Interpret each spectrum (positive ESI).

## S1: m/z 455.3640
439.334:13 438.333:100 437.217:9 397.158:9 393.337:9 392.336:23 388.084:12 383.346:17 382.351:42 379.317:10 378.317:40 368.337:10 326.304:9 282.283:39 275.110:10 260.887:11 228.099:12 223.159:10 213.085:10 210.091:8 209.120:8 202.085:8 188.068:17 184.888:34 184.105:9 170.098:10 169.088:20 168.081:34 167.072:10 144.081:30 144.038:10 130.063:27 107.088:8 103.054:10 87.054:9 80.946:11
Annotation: Tentative composition C29H47N2O2+. Retention 399 s.

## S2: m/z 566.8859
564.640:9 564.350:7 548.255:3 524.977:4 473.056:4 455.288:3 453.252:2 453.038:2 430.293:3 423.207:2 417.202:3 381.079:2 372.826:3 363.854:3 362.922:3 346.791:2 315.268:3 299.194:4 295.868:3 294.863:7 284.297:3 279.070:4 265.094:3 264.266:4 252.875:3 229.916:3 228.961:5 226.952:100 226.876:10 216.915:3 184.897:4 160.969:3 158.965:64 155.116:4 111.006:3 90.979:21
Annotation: Reads as inorganic or metal-containing ion. (p = 0.80). Retention 419 s.

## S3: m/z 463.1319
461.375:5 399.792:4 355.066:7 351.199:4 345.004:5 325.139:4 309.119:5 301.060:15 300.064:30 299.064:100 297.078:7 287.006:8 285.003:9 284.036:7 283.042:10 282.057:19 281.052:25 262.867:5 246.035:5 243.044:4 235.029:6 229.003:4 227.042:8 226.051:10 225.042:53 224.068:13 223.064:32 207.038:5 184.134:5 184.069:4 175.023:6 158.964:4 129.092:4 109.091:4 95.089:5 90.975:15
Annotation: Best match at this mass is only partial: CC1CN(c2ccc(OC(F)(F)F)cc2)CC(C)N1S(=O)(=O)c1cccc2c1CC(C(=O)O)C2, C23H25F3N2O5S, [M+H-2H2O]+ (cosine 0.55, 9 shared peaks). Formula: undetermined. Retention 409 s.

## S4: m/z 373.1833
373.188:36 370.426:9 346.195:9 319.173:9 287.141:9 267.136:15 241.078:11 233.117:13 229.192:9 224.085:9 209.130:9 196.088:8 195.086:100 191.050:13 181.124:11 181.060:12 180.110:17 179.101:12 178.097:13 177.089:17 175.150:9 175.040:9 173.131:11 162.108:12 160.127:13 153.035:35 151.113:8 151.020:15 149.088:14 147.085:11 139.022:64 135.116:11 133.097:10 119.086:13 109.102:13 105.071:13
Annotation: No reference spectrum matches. Formula: undetermined. By mass alone: 135.116 C10H15+, 133.097 C5H13N2O2+, 119.086 C9H11+, 109.102 C8H13+. Retention 405 s.

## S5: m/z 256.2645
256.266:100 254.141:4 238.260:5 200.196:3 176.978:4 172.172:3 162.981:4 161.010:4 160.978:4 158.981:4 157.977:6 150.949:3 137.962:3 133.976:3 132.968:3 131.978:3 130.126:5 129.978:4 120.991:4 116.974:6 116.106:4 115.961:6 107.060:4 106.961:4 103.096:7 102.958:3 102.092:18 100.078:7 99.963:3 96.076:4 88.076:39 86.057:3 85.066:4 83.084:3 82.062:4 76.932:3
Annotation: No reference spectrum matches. Formula: undetermined. By mass alone: 102.092 C5H12NO+, 88.076 C4H10NO+. Retention 415 s.

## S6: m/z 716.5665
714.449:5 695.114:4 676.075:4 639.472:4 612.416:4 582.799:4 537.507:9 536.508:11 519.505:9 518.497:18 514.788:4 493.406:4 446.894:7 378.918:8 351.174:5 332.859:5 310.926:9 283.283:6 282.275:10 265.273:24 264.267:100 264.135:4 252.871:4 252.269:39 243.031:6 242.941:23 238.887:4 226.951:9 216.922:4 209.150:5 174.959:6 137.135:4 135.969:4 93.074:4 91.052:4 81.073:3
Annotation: Ion formula C40H78NO9+; adduct and structure open. Retention 417 s.

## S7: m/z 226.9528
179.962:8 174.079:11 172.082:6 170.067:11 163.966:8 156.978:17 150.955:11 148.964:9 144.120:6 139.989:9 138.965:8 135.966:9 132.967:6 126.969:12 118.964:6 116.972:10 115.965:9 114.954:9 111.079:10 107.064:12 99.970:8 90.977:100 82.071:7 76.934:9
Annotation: Reads as inorganic or metal-containing ion. (p = 0.65). Retention 418 s.

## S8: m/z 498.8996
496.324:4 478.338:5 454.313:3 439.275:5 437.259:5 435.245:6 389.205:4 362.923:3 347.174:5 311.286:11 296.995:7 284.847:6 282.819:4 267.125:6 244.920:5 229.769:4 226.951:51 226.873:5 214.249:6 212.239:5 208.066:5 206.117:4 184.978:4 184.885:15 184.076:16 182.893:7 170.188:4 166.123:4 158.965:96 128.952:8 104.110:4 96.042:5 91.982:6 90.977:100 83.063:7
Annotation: Reads as inorganic or metal-containing ion. (p = 0.80). Retention 413 s.

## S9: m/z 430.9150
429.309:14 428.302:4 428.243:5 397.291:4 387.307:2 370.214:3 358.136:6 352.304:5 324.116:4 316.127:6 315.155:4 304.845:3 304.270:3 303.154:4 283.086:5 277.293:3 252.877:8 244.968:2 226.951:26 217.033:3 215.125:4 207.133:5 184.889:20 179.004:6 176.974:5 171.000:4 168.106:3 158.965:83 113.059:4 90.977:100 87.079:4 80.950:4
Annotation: Reads as inorganic or metal-containing ion. (p = 0.80). Retention 412 s.

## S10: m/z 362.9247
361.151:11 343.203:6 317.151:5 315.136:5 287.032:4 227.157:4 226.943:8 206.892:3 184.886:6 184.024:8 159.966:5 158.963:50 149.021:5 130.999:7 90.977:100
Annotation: Reads as inorganic or metal-containing ion. (p = 0.80). Retention 414 s.

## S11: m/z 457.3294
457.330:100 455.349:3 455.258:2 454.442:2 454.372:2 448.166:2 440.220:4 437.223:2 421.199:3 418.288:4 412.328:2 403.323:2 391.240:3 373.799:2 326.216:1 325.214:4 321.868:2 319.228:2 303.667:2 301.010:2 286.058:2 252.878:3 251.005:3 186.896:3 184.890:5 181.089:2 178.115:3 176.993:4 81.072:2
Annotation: Tentative composition C27H46NaO4+. This ion alone may not settle the call. Retention 415 s.

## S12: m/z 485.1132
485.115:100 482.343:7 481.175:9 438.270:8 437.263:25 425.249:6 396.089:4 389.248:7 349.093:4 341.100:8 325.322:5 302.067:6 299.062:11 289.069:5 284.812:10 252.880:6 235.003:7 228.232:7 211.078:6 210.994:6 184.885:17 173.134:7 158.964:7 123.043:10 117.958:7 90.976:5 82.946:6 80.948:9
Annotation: Ion formula C23H21F3N2NaO3S+; adduct and structure open. This ion alone may not settle the call. Retention 409 s.

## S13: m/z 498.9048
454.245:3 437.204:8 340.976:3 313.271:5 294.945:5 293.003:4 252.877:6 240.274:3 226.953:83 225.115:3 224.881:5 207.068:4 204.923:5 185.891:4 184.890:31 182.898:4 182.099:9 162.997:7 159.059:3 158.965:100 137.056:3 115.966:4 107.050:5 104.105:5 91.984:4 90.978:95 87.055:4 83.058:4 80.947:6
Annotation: Reads as inorganic or metal-containing ion. (p = 0.80). Retention 421 s.

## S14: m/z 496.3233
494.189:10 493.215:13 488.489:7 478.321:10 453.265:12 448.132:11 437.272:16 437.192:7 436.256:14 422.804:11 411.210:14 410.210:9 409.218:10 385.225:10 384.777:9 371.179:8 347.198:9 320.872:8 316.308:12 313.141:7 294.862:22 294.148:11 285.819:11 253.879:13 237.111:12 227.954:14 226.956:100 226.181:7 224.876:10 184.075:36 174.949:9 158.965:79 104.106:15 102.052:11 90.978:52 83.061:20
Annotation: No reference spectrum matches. Formula: undetermined. By mass alone: 104.106 C5H14NO+, 83.061 C4H7N2+. Retention 406 s.

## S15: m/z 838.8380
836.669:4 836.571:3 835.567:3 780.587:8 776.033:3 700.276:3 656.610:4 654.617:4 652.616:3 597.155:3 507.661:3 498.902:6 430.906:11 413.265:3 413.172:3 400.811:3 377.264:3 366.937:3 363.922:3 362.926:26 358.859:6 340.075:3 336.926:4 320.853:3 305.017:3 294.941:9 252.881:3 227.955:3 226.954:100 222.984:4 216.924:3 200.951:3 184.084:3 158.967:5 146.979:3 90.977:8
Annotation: Likely salt cluster ion: C9H8O17F12P2Na7+. (p = 0.76). Retention 420 s.

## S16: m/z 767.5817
765.676:6 725.135:5 721.014:6 714.558:5 708.985:5 687.313:6 608.695:5 588.744:8 553.346:5 398.900:5 382.013:5 375.255:5[C23H35O4+] 374.273:7 360.297:10 359.679:5 358.283:36 357.279:100[C24H37O2+] 349.238:6[C21H33O4+] 339.271:5 322.263:5 303.869:5 280.885:7 275.185:5[C14H27O5+] 236.166:5 235.175:6 226.950:28 221.107:5 200.951:9 187.145:6 184.892:5 184.076:8 163.151:5 161.131:6 128.954:4 119.086:10[C9H11+] 105.073:6
Annotation: Tentative composition C48H79O7+. Class: Steroids and steroid derivatives. (p = 0.79). Retention 398 s.

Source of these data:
Acquired on: maXis
Run type: medium control
Extract: methanol
Method: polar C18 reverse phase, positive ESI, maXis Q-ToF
Time: 72 h anaerobic incubation
Dataset: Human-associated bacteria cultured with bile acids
